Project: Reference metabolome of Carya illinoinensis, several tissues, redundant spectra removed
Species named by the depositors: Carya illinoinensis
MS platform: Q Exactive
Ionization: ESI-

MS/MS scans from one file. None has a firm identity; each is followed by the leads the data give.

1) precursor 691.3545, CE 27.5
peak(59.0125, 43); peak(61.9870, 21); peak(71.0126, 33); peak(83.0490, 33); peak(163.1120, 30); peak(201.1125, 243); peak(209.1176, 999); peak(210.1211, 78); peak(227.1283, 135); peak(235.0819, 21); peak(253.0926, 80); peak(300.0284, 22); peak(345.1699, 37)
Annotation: Best ion formula, uncertain: C33H55O15-. Estimated probability 0.51.
Peak formulas, by exact mass: 201.1125 C10H17O4-; 209.1176 C12H17O3-; 227.1283 C12H19O4-; 253.0926 C9H17O8-

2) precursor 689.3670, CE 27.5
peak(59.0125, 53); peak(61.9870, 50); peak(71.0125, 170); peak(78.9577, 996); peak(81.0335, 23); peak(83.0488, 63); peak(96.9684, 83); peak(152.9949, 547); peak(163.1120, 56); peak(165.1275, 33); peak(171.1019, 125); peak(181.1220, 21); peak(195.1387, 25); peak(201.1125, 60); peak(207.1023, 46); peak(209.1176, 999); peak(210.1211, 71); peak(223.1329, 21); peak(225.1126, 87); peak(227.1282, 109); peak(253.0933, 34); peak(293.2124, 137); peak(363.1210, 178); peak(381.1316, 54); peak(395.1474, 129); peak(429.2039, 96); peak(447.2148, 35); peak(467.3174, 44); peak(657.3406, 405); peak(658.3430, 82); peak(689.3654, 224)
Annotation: Best ion formula, uncertain: C34H58O12P-.
Peak formulas, by exact mass: 171.1019 C9H15O3-; 201.1125 C10H17O4-; 207.1023 C12H15O3-; 209.1176 C12H17O3-; 225.1126 C12H17O4-; 227.1282 C12H19O4-; 293.2124 C18H29O3-; 363.1210 C15H24O8P-; 381.1316 C15H26O9P-; 395.1474 C16H28O9P-; 429.2039 C21H34O7P-; 657.3406 C33H54O11P- (CH4O lost); 689.3654 precursor

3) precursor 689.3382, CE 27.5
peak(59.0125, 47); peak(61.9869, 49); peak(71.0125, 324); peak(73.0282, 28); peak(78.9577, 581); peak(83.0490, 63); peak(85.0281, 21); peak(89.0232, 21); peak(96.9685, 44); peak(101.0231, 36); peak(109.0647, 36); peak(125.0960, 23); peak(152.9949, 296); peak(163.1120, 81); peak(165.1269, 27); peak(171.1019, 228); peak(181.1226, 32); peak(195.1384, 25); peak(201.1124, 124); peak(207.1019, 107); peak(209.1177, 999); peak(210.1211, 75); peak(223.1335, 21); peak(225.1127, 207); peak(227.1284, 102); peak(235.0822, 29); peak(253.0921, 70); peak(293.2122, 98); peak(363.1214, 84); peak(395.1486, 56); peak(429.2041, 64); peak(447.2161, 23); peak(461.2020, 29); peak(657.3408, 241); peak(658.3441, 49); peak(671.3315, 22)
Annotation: Best ion formula, uncertain: C33H53O15-. Estimated probability 0.59.
Peak formulas, by exact mass: 171.1019 C9H15O3-; 207.1019 C12H15O3-; 209.1177 C12H17O3-; 225.1127 C12H17O4-; 227.1284 C12H19O4-; 293.2122 C18H29O3-

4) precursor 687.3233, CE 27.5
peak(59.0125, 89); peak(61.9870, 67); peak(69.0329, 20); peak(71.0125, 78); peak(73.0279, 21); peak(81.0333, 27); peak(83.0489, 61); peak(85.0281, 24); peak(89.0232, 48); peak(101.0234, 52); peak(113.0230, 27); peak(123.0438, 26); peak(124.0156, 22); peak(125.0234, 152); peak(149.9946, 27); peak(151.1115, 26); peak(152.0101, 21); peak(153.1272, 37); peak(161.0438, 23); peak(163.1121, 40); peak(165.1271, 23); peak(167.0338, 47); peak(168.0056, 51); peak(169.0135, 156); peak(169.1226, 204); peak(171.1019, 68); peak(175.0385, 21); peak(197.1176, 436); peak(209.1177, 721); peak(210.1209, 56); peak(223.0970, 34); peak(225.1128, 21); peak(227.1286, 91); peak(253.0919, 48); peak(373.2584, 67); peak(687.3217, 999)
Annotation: Best ion formula, uncertain: C33H51O15-. The call may need more than this one scan. Estimated probability 0.65.
Peak formulas, by exact mass: 163.1121 C11H15O-; 169.0135 C7H5O5-; 171.1019 C9H15O3-; 197.1176 C11H17O3-; 209.1177 C12H17O3-; 223.0970 C12H15O4-; 227.1286 C12H19O4-; 687.3217 precursor

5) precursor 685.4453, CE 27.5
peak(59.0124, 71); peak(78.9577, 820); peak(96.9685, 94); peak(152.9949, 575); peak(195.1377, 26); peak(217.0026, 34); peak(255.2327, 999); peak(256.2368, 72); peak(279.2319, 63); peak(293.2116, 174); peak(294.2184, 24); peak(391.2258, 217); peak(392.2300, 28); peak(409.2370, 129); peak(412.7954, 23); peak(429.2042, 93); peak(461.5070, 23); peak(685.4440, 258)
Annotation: Probably PA 34:3;O, C37H67O9P, as [M-H]-. Estimated probability 0.82.
Peak formulas, by exact mass: 255.2327 C16H31O2-; 293.2116 C18H29O3-; 391.2258 C19H36O6P-; 409.2370 C19H38O7P-; 429.2042 C21H34O7P-; 685.4440 precursor

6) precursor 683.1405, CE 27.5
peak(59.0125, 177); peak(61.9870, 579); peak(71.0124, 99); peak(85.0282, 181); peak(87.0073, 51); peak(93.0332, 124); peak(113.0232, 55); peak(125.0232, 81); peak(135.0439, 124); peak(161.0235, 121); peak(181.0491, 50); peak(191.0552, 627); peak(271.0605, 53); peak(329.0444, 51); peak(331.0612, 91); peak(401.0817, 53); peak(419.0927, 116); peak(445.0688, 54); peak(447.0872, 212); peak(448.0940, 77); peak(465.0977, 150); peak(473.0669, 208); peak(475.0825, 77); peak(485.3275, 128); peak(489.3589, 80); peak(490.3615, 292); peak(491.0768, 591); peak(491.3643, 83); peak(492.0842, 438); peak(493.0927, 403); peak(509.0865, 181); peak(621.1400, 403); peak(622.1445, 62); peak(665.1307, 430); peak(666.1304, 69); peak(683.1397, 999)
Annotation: Best ion formula, uncertain: C36H27O14-. Estimated probability 0.83.
Peak formulas, by exact mass: 331.0612 C20H11O5-; 419.0927 C27H15O5-; 447.0872 C28H15O6-; 465.0977 C28H17O7-; 475.0825 C29H15O7-; 491.0768 C29H15O8-; 492.0842 C29H16O8-•; 493.0927 C29H17O8-; 621.1400 C35H25O11- (CH2O3 lost); 665.1307 C36H25O13- (H2O lost); 683.1397 precursor

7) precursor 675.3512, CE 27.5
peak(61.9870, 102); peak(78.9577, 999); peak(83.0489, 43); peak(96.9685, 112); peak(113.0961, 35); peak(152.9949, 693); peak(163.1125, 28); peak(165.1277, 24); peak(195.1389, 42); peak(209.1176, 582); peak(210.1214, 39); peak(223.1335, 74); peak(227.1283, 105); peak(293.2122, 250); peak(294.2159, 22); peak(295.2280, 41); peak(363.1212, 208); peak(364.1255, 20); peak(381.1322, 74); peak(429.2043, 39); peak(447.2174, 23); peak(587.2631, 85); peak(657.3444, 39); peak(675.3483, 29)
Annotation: Ion formula C33H56O12P-; adduct and structure open.

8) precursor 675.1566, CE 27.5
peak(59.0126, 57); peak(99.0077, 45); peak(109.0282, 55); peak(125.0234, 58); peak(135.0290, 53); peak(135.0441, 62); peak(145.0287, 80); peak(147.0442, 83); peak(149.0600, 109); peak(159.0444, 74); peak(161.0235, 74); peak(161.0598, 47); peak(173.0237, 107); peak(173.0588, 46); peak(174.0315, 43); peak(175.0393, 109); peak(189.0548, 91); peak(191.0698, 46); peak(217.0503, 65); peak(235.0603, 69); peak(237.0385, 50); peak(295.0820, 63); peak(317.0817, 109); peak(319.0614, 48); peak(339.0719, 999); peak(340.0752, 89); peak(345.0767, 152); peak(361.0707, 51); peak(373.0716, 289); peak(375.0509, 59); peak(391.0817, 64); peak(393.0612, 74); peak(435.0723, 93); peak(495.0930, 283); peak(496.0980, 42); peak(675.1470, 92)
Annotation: Best ion formula, uncertain: C31H31O17-. Estimated probability 0.52.
Peak formulas, by exact mass: 145.0287 C9H5O2-; 149.0600 C9H9O2-; 159.0444 C10H7O2-; 175.0393 C10H7O3-; 217.0503 C12H9O4-; 295.0820 C14H15O7-; 317.0817 C20H13O4-; 319.0614 C19H11O5-; 339.0719 C15H15O9-; 345.0767 C21H13O5-; 373.0716 C22H13O6-; 375.0509 C21H11O7-; 391.0817 C22H15O7-; 393.0612 C21H13O8-; 435.0723 C23H15O9-; 495.0930 C25H19O11-

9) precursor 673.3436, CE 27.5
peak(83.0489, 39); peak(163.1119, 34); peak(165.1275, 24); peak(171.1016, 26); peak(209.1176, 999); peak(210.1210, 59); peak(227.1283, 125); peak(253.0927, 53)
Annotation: Probably MGDG 24:4;O4, C33H54O14, as [M-H]-. Estimated probability 0.75.
Peak formulas, by exact mass: 209.1176 C12H17O3-; 227.1283 C12H19O4-; 253.0927 C9H17O8-

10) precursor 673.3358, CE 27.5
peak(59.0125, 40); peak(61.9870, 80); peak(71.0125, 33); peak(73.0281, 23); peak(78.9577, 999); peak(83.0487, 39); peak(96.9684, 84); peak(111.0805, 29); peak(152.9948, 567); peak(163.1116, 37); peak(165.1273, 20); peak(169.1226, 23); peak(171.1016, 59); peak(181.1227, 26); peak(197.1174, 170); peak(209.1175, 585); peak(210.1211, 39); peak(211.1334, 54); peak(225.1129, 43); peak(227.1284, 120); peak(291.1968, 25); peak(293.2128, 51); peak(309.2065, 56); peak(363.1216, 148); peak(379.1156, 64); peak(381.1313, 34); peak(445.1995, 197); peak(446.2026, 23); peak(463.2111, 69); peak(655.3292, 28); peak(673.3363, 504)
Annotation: Best ion formula, uncertain: C33H54O12P-.

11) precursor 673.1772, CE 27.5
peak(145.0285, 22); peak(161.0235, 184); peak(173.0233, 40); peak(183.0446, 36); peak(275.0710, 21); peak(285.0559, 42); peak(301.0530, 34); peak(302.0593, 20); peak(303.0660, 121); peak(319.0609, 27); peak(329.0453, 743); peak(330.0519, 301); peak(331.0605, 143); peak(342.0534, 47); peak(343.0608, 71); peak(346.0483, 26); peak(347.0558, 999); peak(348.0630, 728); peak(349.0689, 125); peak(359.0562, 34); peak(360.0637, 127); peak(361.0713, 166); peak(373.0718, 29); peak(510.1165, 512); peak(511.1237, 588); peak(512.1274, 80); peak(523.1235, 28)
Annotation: Best ion formula, uncertain: C32H33O16-. Estimated probability 0.57.
Peak formulas, by exact mass: 303.0660 C19H11O4-; 343.0608 C21H11O5-; 347.0558 C20H11O6-; 360.0637 C21H12O6-•; 361.0713 C21H13O6-; 510.1165 C26H22O11-•; 511.1237 C26H23O11-

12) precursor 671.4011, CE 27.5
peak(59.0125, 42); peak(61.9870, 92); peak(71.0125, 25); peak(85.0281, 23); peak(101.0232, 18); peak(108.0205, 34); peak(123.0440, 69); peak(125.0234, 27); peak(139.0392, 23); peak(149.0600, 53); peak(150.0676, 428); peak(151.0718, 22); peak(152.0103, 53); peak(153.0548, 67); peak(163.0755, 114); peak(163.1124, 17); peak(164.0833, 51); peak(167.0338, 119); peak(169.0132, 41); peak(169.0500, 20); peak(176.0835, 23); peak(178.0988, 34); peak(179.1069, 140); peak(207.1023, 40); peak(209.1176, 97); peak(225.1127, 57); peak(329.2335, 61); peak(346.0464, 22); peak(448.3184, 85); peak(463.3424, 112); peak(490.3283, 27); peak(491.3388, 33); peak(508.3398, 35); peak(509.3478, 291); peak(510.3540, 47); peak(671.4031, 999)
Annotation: Precursor loses C6H10O5 to 509.3478. By mass alone: 108.0205 C4H2N3O-. No formula scored well. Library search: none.

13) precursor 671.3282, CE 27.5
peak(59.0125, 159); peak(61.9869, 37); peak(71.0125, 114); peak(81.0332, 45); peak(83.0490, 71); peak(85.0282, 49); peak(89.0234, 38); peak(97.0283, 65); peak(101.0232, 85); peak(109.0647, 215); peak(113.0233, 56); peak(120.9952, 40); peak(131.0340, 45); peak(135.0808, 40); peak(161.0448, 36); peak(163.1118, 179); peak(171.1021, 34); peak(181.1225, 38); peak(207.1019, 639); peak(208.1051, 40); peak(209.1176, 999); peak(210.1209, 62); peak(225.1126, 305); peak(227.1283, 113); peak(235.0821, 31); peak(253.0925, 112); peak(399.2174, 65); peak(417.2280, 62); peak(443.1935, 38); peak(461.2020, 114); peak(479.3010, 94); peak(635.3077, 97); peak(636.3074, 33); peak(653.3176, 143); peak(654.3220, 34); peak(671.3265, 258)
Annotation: Ion C33H51O14-, likely [M-H]- of C33H52O14; structure open. Estimated probability 0.81.
Peak formulas, by exact mass: 135.0808 C9H11O-; 207.1019 C12H15O3-; 209.1176 C12H17O3-; 225.1126 C12H17O4-; 227.1283 C12H19O4-; 253.0925 C9H17O8-; 399.2174 C24H31O5-; 417.2280 C24H33O6-; 461.2020 C21H33O11-; 479.3010 C27H43O7-; 635.3077 C33H47O12- (2 H2O lost); 653.3176 C33H49O13- (H2O lost); 671.3265 precursor

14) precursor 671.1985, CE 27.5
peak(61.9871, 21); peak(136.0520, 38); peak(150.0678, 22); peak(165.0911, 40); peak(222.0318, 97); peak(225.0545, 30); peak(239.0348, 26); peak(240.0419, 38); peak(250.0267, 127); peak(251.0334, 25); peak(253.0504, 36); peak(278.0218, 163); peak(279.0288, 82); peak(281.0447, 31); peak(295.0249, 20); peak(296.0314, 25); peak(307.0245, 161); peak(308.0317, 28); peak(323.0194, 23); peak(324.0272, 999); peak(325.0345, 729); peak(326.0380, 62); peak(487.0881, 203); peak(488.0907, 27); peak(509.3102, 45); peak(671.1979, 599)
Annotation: Best ion formula, uncertain: C33H35O15-. Estimated probability 0.50.
Peak formulas, by exact mass: 487.0881 C23H19O12-; 671.1979 precursor

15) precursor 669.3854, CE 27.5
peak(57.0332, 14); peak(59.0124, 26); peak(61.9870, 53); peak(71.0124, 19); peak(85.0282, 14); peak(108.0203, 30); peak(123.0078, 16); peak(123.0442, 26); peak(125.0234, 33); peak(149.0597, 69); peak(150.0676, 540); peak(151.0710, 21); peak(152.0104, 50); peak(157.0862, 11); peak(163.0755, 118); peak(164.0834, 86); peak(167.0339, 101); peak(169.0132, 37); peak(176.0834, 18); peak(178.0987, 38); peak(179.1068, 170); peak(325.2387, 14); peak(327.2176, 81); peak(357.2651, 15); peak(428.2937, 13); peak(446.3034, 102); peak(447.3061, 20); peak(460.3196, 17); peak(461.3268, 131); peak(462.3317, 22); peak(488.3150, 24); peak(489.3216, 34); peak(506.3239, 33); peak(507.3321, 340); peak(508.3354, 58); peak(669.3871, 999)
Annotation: Precursor loses C6H10O5 to 507.3321. By mass alone: 108.0203 C4H2N3O-. No formula scored well. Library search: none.
